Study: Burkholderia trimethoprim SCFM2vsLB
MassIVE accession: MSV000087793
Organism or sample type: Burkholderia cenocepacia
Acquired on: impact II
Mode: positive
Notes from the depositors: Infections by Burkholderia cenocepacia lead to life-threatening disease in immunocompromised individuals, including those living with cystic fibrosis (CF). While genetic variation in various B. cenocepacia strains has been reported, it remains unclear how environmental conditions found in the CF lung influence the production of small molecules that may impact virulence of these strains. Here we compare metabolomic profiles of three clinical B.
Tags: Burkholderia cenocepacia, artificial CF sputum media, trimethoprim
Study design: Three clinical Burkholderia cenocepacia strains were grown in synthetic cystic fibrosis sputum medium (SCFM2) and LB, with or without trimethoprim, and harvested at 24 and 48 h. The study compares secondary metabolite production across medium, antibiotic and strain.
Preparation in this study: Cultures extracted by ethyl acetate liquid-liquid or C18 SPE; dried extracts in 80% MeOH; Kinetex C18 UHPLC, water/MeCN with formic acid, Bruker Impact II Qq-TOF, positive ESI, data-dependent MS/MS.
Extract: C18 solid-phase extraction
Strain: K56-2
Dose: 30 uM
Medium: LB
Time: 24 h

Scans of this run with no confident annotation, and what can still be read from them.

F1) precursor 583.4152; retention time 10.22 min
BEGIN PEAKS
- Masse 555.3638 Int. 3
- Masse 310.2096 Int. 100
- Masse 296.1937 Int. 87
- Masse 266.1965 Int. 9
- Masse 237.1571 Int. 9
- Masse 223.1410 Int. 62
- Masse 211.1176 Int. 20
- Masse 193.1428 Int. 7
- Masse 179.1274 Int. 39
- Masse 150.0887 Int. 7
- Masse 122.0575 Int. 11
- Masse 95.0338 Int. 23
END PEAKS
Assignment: Formula candidates: C28H59N2O10+, score 0.10.

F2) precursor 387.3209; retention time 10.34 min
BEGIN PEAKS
- Masse 387.3204 Int. 56 (C21H43N2O4+ precursor)
- Masse 369.3112 Int. 26 (C21H41N2O3+ loss of H2O)
- Masse 133.0973 Int. 6 (C5H13N2O2+)
- Masse 115.0861 Int. 100 (C5H11N2O+)
- Masse 97.0756 Int. 4 (C5H9N2+)
- Masse 70.0646 Int. 42 (C4H8N+)
END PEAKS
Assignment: [M+H]+ of C21H42N2O4; a weak lead is 3-hydroxyhexadecanoyl ornithine, CCCCCCCCCCCCCC(O)CC(=O)NC(CCCN)C(=O)O or something close to it. Likely class: Carboxylic acids and derivatives.
Ranked candidates for C21H42N2O4 [M+H]+: 3-hydroxyhexadecanoyl ornithine, CCCCCCCCCCCCCC(O)CC(=O)NC(CCCN)C(=O)O (56%) | something else (44%)

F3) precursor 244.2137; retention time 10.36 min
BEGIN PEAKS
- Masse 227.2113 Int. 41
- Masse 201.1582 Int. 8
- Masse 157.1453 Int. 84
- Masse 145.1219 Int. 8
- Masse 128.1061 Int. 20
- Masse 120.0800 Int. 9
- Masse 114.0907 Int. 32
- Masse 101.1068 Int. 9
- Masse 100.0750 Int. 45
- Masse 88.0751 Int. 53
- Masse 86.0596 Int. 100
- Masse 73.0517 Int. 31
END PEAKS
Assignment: By mass alone: 101.1068 C5H13N2+.

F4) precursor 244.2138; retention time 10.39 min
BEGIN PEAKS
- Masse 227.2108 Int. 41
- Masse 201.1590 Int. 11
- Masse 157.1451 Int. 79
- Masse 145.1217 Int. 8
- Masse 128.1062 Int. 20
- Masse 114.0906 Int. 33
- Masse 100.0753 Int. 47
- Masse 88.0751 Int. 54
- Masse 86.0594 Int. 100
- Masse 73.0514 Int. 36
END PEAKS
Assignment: Unassigned.

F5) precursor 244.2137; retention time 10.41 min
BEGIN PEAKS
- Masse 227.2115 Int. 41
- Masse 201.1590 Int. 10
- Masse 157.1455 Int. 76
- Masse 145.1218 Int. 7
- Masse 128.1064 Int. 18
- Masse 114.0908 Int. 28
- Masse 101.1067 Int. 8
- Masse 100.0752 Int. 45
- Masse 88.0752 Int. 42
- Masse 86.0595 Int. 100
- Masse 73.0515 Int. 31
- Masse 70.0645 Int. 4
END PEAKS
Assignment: By mass alone: 101.1067 C5H13N2+.

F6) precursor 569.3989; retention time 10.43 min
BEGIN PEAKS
- Masse 296.1935 Int. 100
- Masse 266.1954 Int. 10
- Masse 223.1411 Int. 38 (C10H20N2NaO2+)
- Masse 211.1170 Int. 15
- Masse 179.1276 Int. 30 (C8H19O4+)
- Masse 150.0883 Int. 5 (C7H13NNaO+)
- Masse 122.0570 Int. 6 (C5H9NNaO+)
- Masse 95.0336 Int. 13
END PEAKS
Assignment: Tentative composition C26H54N6NaO6+.

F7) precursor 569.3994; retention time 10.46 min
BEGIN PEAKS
- Masse 296.1936 Int. 100
- Masse 266.1957 Int. 11
- Masse 223.1407 Int. 41
- Masse 211.1175 Int. 14 (C8H19O6+)
- Masse 179.1274 Int. 33
- Masse 150.0883 Int. 3
- Masse 122.0571 Int. 6 (C5H9NNaO+)
- Masse 95.0334 Int. 13
END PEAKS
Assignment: Tentative composition C26H54N6NaO6+.

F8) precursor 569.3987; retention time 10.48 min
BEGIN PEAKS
- Masse 296.1938 Int. 100 (C13H27N3NaO3+)
- Masse 266.1962 Int. 10
- Masse 223.1407 Int. 35
- Masse 211.1172 Int. 12
- Masse 179.1273 Int. 27
- Masse 150.0889 Int. 4
- Masse 122.0572 Int. 6 (C5H9NNaO+)
- Masse 95.0338 Int. 12 (C2H7O4+)
END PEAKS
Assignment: Tentative composition C26H54N6NaO6+.

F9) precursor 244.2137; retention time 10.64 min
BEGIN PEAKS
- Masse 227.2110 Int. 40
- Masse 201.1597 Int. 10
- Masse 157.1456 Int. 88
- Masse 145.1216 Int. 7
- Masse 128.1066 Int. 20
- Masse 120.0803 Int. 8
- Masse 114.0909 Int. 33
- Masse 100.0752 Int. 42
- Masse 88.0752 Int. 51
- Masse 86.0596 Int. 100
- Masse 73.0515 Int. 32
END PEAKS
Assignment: No confident match or formula.

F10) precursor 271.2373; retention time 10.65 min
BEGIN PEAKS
- Masse 254.2343 Int. 49
- Masse 211.1796 Int. 11 (C12H23N2O+ loss of C3H8O)
- Masse 155.1419 Int. 12 (C10H19O+ loss of C5H12N2O)
- Masse 99.0911 Int. 100 (C5H11N2+ loss of C10H20O2)
- Masse 86.0596 Int. 9 (C4H8NO+ loss of C11H23NO)
- Masse 83.0723 Int. 16
- Masse 72.0799 Int. 5 (C4H10N+ loss of C11H21NO2)
END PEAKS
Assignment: C15H31N2O2+; most likely C15H30N2O2 as [M+H]+. No structure assigned. A better scan would help confirm this.

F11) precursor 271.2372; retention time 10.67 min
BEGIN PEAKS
- Masse 254.2344 Int. 34
- Masse 235.2158 Int. 7 (C15H27N2+ loss of 2 H2O)
- Masse 211.1798 Int. 9 (C12H23N2O+ loss of C3H8O)
- Masse 172.1686 Int. 5 (C10H22NO+ loss of C5H9NO)
- Masse 155.1429 Int. 8 (C10H19O+ loss of C5H12N2O)
- Masse 100.0980 Int. 20
- Masse 99.0912 Int. 100 (C5H11N2+ loss of C10H20O2)
- Masse 86.0598 Int. 3
- Masse 85.0756 Int. 10 (C4H9N2+ loss of C11H22O2)
- Masse 82.0646 Int. 19 (C5H8N+ loss of C10H23NO2)
- Masse 72.0802 Int. 7 (C4H10N+ loss of C11H21NO2)
END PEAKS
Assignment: C15H31N2O2+; most likely C15H30N2O2 as [M+H]+. No structure assigned.

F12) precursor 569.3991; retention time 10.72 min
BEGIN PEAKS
- Masse 296.1936 Int. 100
- Masse 266.1960 Int. 11 (C12H28NO5+)
- Masse 223.1411 Int. 37 (C10H20N2NaO2+)
- Masse 211.1171 Int. 12
- Masse 179.1269 Int. 24
- Masse 122.0570 Int. 4 (C5H9NNaO+)
- Masse 95.0335 Int. 11
END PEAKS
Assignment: Tentative composition C26H54N6NaO6+.

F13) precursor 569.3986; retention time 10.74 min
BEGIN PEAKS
- Masse 296.1936 Int. 100
- Masse 266.1955 Int. 11
- Masse 223.1410 Int. 32 (C10H20N2NaO2+)
- Masse 211.1171 Int. 12
- Masse 179.1275 Int. 22 (C8H19O4+)
- Masse 122.0575 Int. 5 (C5H9NNaO+)
- Masse 95.0337 Int. 10
END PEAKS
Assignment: Tentative composition C26H54N6NaO6+.

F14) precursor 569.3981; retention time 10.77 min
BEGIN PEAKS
- Masse 296.1935 Int. 100
- Masse 293.2195 Int. 4
- Masse 266.1954 Int. 12
- Masse 223.1410 Int. 35 (C10H20N2NaO2+)
- Masse 211.1173 Int. 12
- Masse 179.1273 Int. 26
- Masse 122.0571 Int. 6 (C5H9NNaO+)
- Masse 95.0334 Int. 10
END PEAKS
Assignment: Tentative composition C26H54N6NaO6+.

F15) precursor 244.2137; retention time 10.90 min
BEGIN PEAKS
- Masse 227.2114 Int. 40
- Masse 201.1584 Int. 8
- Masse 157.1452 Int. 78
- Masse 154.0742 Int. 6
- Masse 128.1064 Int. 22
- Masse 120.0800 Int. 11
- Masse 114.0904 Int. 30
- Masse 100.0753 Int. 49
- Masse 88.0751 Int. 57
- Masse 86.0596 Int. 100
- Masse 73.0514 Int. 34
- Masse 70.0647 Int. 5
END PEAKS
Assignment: Unassigned.
